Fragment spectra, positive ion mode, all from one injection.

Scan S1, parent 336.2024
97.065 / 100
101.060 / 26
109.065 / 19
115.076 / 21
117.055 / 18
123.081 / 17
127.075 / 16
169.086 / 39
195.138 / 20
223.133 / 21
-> Ion C15H30NO7+, likely [M+NH4]+ of C15H26O7; structure open. (p = 0.78). Eluted at 224 s.
Fragment ions: m/z 223.133 C13H19O3+; m/z 195.138 C12H19O2+; m/z 169.086 C9H13O3+; m/z 127.075 C7H11O2+; m/z 123.081 C8H11O+; m/z 117.055 C5H9O3+; m/z 115.076 C6H11O2+; m/z 109.065 C7H9O+; m/z 101.060 C5H9O2+; m/z 97.065 C6H9O+

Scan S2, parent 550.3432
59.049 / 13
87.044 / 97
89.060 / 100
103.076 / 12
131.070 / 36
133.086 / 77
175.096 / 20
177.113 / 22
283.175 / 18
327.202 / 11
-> Ion C23H52NO13+, likely [M+NH4]+ of C23H48O13; structure open. (p = 0.87). Eluted at 212 s.
Fragment ions: m/z 327.202 C14H31O8+; m/z 283.175 C12H27O7+; m/z 177.113 C8H17O4+; m/z 175.096 C8H15O4+; m/z 133.086 C6H13O3+; m/z 131.070 C6H11O3+; m/z 103.076 C5H11O2+; m/z 89.060 C4H9O2+; m/z 87.044 C4H7O2+; m/z 59.049 C3H7O+

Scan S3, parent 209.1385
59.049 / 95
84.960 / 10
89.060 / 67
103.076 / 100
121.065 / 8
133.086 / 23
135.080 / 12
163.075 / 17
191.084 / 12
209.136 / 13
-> Likely COCCOCCOCCOCCO (C9H20O5, [M+H]+). Class: Organooxygen compounds. (p = 0.80). Eluted at 175 s.
Ranked candidates for C9H20O5 [M+H]+: 80% COCCOCCOCCOCCO; 20% none of these
Fragment ions: m/z 133.086 C6H13O3+; m/z 121.065 C8H9O+; m/z 103.076 C5H11O2+; m/z 89.060 C4H9O2+; m/z 59.049 C3H7O+

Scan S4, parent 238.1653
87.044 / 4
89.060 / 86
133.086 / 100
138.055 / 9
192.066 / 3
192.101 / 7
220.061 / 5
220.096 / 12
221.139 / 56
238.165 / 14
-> Likely 15-Crown-5, C1COCCOCCOCCOCCO1 (C10H20O5, [M+NH4]+). (p = 0.72). Eluted at 186 s.
Ranked candidates for C10H20O5 [M+NH4]+: 72% 15-Crown-5, C1COCCOCCOCCOCCO1; 28% none of these
Fragment ions: m/z 238.165 C10H24NO5+ (precursor); m/z 221.139 C10H21O5+; m/z 133.086 C6H13O3+; m/z 89.060 C4H9O2+; m/z 87.044 C4H7O2+

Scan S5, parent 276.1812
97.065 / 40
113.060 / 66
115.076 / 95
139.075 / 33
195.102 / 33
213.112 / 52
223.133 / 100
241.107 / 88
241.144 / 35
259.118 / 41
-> Ion C13H26NO5+, likely [M+NH4]+ of C13H22O5; structure open. (p = 0.86). Eluted at 216 s.
Fragment ions: m/z 241.144 C13H21O4+; m/z 223.133 C13H19O3+; m/z 213.112 C11H17O4+; m/z 195.102 C11H15O3+; m/z 139.075 C8H11O2+; m/z 115.076 C6H11O2+; m/z 113.060 C6H9O2+; m/z 97.065 C6H9O+

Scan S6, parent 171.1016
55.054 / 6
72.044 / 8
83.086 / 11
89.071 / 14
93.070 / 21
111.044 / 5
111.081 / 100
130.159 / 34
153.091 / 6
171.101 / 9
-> Ion C9H15O3+, likely [M+H]+ of C9H14O3; structure open. (p = 0.77). Eluted at 175 s.
Fragment ions: m/z 171.101 C9H15O3+ (precursor); m/z 153.091 C9H13O2+; m/z 111.081 C7H11O+; m/z 111.044 C6H7O2+; m/z 93.070 C7H9+; m/z 83.086 C6H11+; m/z 55.054 C4H7+

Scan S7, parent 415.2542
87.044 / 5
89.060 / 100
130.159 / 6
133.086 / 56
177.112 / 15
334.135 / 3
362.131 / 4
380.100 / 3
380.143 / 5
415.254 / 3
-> Likely Nonaethylene glycol, OCCOCCOCCOCCOCCOCCOCCOCCOCCO (C18H38O10, [M+H]+). Class: Organooxygen compounds. (p = 0.89). Eluted at 198 s.
Ranked candidates for C18H38O10 [M+H]+: 89% Nonaethylene glycol, OCCOCCOCCOCCOCCOCCOCCOCCOCCO; 11% none of these
Fragment ions: m/z 415.254 C18H39O10+ (precursor); m/z 177.112 C8H17O4+; m/z 133.086 C6H13O3+; m/z 89.060 C4H9O2+; m/z 87.044 C4H7O2+

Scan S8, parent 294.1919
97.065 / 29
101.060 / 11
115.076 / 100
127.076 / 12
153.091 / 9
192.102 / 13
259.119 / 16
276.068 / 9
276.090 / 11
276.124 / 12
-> Ion C13H28NO6+, likely [M+NH4]+ of C13H24O6; structure open. (p = 0.83). Eluted at 178 s.
Fragment ions: m/z 192.102 C11H14NO2+; m/z 153.091 C9H13O2+; m/z 127.076 C7H11O2+; m/z 115.076 C6H11O2+; m/z 101.060 C5H9O2+; m/z 97.065 C6H9O+

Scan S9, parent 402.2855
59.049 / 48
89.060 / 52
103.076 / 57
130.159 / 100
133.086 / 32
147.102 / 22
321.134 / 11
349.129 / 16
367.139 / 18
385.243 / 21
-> Low-mass fragments fit 147.102 C7H15O3+, 130.159 C8H20N+, 103.076 C5H11O2+, 89.060 C4H9O2+, 59.049 C3H7O+. Candidate ion formulas, none certain: C21H40NO6+, score 0.48. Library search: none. Eluted at 211 s.

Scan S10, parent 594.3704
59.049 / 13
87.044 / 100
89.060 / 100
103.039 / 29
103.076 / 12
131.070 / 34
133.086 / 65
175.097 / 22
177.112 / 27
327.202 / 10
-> Ion C25H56NO14+, likely [M+NH4]+ of C25H52O14; structure open. (p = 0.80). Eluted at 218 s.
Fragment ions: m/z 327.202 C14H31O8+; m/z 177.112 C8H17O4+; m/z 175.097 C8H15O4+; m/z 133.086 C6H13O3+; m/z 131.070 C6H11O3+; m/z 103.076 C5H11O2+; m/z 103.039 C4H7O3+; m/z 89.060 C4H9O2+; m/z 87.044 C4H7O2+; m/z 59.049 C3H7O+

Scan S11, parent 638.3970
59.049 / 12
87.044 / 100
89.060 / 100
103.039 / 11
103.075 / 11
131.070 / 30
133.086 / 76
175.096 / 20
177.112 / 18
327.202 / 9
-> Ion C27H60NO15+, likely [M+NH4]+ of C27H56O15; structure open. (p = 0.71). Eluted at 221 s.
Fragment ions: m/z 327.202 C14H31O8+; m/z 177.112 C8H17O4+; m/z 175.096 C8H15O4+; m/z 133.086 C6H13O3+; m/z 131.070 C6H11O3+; m/z 103.075 C5H11O2+; m/z 103.039 C4H7O3+; m/z 89.060 C4H9O2+; m/z 87.044 C4H7O2+; m/z 59.049 C3H7O+

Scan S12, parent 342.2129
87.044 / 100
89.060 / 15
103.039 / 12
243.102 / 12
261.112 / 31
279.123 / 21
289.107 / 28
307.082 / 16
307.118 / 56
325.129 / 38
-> Ion C14H32NO8+, likely [M+NH4]+ of C14H28O8; structure open. Some main peaks are unassigned, so the spectrum may be mixed. Eluted at 210 s.

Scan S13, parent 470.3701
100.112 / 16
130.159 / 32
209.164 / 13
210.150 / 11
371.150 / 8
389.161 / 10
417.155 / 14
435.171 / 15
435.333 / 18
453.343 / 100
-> Tentatively O=C1CCCCC(=O)NCCCCCCNC(=O)CCCCC(=O)NCCCCCCN1 or a related isomer (C24H44N4O4, [M+NH4]+). (p = 0.50). Eluted at 222 s.
Ranked candidates for C24H44N4O4 [M+NH4]+: 27% O=C1CCCCC(=O)NCCCCCCNC(=O)CCCCC(=O)NCCCCCCN1; 4% O=C1CCCCCNC(=O)CCCCCNC(=O)CCCCCNC(=O)CCCCCN1; 69% none of these
Fragment ions: m/z 453.343 C24H45N4O4+; m/z 435.333 C24H43N4O3+; m/z 210.150 C12H20NO2+; m/z 209.164 C12H21N2O+; m/z 130.159 C8H20N+; m/z 100.112 C6H14N+

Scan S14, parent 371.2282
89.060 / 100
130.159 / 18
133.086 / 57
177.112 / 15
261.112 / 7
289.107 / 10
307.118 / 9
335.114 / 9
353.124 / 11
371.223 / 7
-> Tentatively Octaethylene glycol, OCCOCCOCCOCCOCCOCCOCCOCCO (C16H34O9, [M+H]+). (p = 0.63). Eluted at 192 s.
Ranked candidates for C16H34O9 [M+H]+: 63% Octaethylene glycol, OCCOCCOCCOCCOCCOCCOCCOCCO; 37% none of these
Fragment ions: m/z 177.112 C8H17O4+; m/z 133.086 C6H13O3+; m/z 89.060 C4H9O2+

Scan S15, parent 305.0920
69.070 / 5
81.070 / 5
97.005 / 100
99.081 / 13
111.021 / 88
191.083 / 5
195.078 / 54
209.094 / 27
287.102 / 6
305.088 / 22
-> Tentative composition C9H23O7P2+. Class: Organic phosphonic acids and derivatives. (p = 0.89). Eluted at 167 s.
Fragment ions: m/z 305.088 C9H23O7P2+ (precursor); m/z 209.094 C8H18O4P+; m/z 195.078 C7H16O4P+; m/z 191.083 C8H16O3P+; m/z 111.021 C2H8O3P+; m/z 99.081 C6H11O+; m/z 97.005 CH6O3P+; m/z 81.070 C6H9+; m/z 69.070 C5H9+

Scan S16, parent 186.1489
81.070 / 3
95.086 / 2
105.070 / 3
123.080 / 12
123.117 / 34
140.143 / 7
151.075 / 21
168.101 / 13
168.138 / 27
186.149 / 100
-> Ion C10H20NO2+, likely [M+H]+ of C10H19NO2; structure open. (p = 0.84). Eluted at 173 s.
Fragment ions: m/z 186.149 C10H20NO2+ (precursor); m/z 168.138 C10H18NO+; m/z 140.143 C9H18N+; m/z 123.117 C9H15+; m/z 123.080 C8H11O+; m/z 105.070 C8H9+; m/z 95.086 C7H11+; m/z 81.070 C6H9+

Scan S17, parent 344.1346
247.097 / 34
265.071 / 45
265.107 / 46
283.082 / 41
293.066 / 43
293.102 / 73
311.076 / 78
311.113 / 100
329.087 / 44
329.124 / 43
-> Ion C15H22NO8+, likely [M+NH4]+ of C15H18O8; structure open. This scan alone may not settle the call. (p = 0.90). Eluted at 173 s.
Fragment ions: m/z 283.082 C13H15O7+; m/z 265.107 C14H17O5+; m/z 265.071 C13H13O6+; m/z 247.097 C14H15O4+

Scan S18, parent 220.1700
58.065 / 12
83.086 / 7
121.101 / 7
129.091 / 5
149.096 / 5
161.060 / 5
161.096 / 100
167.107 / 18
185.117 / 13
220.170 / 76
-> Tentative composition C14H22NO+. (p = 0.73). Eluted at 192 s.
Fragment ions: m/z 220.170 C14H22NO+ (precursor); m/z 161.096 C11H13O+; m/z 149.096 C10H13O+; m/z 121.101 C9H13+; m/z 83.086 C6H11+; m/z 58.065 C3H8N+

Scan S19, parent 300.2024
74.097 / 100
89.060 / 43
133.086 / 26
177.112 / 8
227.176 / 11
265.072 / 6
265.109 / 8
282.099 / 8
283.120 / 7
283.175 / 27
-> Ion formula C12H30NO7+; adduct and structure open. Class: Organooxygen compounds. This scan alone may not settle the call. (p = 0.98). Eluted at 177 s.
Fragment ions: m/z 283.175 C12H27O7+; m/z 133.086 C6H13O3+; m/z 89.060 C4H9O2+

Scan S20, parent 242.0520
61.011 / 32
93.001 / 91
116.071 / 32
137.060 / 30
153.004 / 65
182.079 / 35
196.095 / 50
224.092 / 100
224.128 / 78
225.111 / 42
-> No confident formula. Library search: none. Eluted at 193 s.

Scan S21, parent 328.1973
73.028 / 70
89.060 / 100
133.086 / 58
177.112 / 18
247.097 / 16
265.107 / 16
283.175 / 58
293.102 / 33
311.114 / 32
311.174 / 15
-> Tentatively O=COCCOCCOCCOCCOCCOCCO (C13H26O8, [M+NH4]+). (p = 0.69). Eluted at 198 s.
Ranked candidates for C13H26O8 [M+NH4]+: 69% O=COCCOCCOCCOCCOCCOCCO; 31% none of these
Fragment ions: m/z 283.175 C12H27O7+; m/z 177.112 C8H17O4+; m/z 133.086 C6H13O3+; m/z 89.060 C4H9O2+; m/z 73.028 C3H5O2+

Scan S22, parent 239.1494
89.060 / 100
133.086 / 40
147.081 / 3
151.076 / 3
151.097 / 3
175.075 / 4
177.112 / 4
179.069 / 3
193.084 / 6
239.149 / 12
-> Tentatively pentaethylene glycol, OCCOCCOCCOCCOCCO or a related isomer (C10H22O6, [M+H]+). Class: Organooxygen compounds. (p = 0.57). Eluted at 165 s.
Ranked candidates for C10H22O6 [M+H]+: 48% pentaethylene glycol, OCCOCCOCCOCCOCCO; 52% none of these
Fragment ions: m/z 239.149 C10H23O6+ (precursor); m/z 177.112 C8H17O4+; m/z 133.086 C6H13O3+; m/z 89.060 C4H9O2+

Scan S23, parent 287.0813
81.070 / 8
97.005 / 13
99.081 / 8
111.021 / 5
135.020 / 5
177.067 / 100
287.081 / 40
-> Likely CCC1(COP(C)(=O)OC)COP(C)(=O)OC1 (C9H20O6P2, [M+H]+). Class: Organooxygen compounds. (p = 0.78). Eluted at 196 s.
Ranked candidates for C9H20O6P2 [M+H]+: 78% CCC1(COP(C)(=O)OC)COP(C)(=O)OC1; 22% none of these
Fragment ions: m/z 287.081 C9H21O6P2+ (precursor); m/z 177.067 C7H14O3P+; m/z 135.020 C4H8O3P+; m/z 111.021 C2H8O3P+; m/z 99.081 C6H11O+; m/z 97.005 CH6O3P+; m/z 81.070 C6H9+

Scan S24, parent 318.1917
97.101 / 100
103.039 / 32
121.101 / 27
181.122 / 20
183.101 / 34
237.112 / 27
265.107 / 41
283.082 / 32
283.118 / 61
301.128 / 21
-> Ion C15H28NO6+, likely [M+NH4]+ of C15H24O6; structure open. (p = 0.85). Eluted at 195 s.
Fragment ions: m/z 237.112 C13H17O4+; m/z 183.101 C10H15O3+; m/z 181.122 C11H17O2+; m/z 121.101 C9H13+; m/z 103.039 C4H7O3+; m/z 97.101 C7H13+

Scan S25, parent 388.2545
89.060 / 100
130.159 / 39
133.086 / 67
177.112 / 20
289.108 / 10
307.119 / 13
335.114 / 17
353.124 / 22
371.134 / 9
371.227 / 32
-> Tentative composition C16H38NO9+. (p = 0.81). Eluted at 195 s.
Fragment ions: m/z 371.227 C16H35O9+; m/z 177.112 C8H17O4+; m/z 133.086 C6H13O3+; m/z 89.060 C4H9O2+

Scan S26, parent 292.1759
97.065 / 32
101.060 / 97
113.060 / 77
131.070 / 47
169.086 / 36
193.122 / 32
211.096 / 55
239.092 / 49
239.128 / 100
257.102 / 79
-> Tentative composition C13H26NO6+. (p = 0.67). Eluted at 180 s.
Fragment ions: m/z 239.128 C13H19O4+; m/z 211.096 C11H15O4+; m/z 193.122 C12H17O2+; m/z 131.070 C6H11O3+; m/z 113.060 C6H9O2+; m/z 101.060 C5H9O2+; m/z 97.065 C6H9O+

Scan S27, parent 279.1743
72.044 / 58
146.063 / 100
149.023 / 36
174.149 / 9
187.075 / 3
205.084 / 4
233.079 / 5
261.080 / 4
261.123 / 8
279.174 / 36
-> Low-mass fragments fit 72.044 C3H6NO+. Candidate ion formulas, none certain: C12H27N2O3S+, score 0.48. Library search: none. Eluted at 169 s.

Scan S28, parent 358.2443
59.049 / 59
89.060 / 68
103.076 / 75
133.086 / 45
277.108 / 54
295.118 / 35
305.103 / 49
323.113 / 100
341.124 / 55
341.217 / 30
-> Ion formula C15H36NO8+; adduct and structure open. Some main peaks are unassigned, so the spectrum may be mixed. Eluted at 206 s.

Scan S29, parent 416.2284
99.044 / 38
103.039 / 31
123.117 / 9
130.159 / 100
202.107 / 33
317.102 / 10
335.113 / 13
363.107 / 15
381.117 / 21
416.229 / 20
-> Tentative composition C20H34NO8+. This spectrum alone may not be enough to confirm it. (p = 0.52). Eluted at 199 s.
Fragment ions: m/z 416.229 C20H34NO8+ (precursor); m/z 202.107 C9H16NO4+; m/z 123.117 C9H15+; m/z 103.039 C4H7O3+; m/z 99.044 C5H7O2+

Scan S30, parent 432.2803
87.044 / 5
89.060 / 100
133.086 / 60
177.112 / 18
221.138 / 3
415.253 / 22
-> Likely Nonaethylene glycol, OCCOCCOCCOCCOCCOCCOCCOCCOCCO (C18H38O10, [M+NH4]+). Class: Organooxygen compounds. (p = 0.88). Eluted at 196 s.
Ranked candidates for C18H38O10 [M+NH4]+: 88% Nonaethylene glycol, OCCOCCOCCOCCOCCOCCOCCOCCOCCO; 12% none of these
Fragment ions: m/z 415.253 C18H39O10+; m/z 177.112 C8H17O4+; m/z 133.086 C6H13O3+; m/z 89.060 C4H9O2+; m/z 87.044 C4H7O2+

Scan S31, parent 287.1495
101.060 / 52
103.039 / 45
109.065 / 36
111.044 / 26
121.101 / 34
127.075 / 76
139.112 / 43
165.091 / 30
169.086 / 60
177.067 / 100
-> Ion C14H23O6+, likely [M+H]+ of C14H22O6; structure open. (p = 0.89). Eluted at 198 s.
Fragment ions: m/z 169.086 C9H13O3+; m/z 165.091 C10H13O2+; m/z 139.112 C9H15O+; m/z 127.075 C7H11O2+; m/z 121.101 C9H13+; m/z 111.044 C6H7O2+; m/z 109.065 C7H9O+; m/z 103.039 C4H7O3+; m/z 101.060 C5H9O2+

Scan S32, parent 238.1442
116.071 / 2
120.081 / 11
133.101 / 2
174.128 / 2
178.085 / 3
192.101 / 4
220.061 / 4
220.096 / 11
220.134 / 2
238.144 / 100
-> Ion C13H20NO3+, likely [M+H]+ of C13H19NO3; structure open. (p = 0.84). Eluted at 179 s.
Fragment ions: m/z 238.144 C13H20NO3+ (precursor); m/z 220.134 C13H18NO2+; m/z 174.128 C12H16N+; m/z 133.101 C10H13+; m/z 120.081 C8H10N+; m/z 116.071 C5H10NO2+

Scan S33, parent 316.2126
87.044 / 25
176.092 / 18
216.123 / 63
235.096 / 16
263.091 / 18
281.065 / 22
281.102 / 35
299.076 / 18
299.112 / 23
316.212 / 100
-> Tentative composition C16H30NO5+. Eluted at 168 s.

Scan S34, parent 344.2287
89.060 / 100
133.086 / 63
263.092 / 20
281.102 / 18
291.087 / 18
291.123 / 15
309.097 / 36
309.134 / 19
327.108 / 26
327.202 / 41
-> [M+NH4]+ of C14H30O8; probably heptaethylene glycol, OCCOCCOCCOCCOCCOCCOCCO or a near isomer. (p = 0.89). Eluted at 189 s.
Ranked candidates for C14H30O8 [M+NH4]+: 14% heptaethylene glycol, OCCOCCOCCOCCOCCOCCOCCO; 86% none of these
Fragment ions: m/z 327.202 C14H31O8+; m/z 133.086 C6H13O3+; m/z 89.060 C4H9O2+

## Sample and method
Species named by the depositors: Cyanobacteria
Acquired on: Q Exactive
Study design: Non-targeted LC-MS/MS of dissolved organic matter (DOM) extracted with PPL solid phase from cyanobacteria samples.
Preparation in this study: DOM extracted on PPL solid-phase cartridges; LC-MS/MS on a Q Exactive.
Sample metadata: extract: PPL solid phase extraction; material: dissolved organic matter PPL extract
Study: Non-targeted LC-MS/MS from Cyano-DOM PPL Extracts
